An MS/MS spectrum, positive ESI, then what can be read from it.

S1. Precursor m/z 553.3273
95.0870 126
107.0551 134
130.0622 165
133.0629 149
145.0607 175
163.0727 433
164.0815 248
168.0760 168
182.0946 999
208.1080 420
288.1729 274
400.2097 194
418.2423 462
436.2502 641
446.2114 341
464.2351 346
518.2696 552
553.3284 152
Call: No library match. No formula scored well. Small ions: 95.0870 C7H11+. Observed at 427 s.

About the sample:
Source given for the study: unidentified soil organisms
Instrument: TripleTOF 5600
Method: positive mode, TripleTOF 5600
Material: soil
Project: Nitrogen deposition soil samples
Tags: untargeted soil metabolomics
Accession: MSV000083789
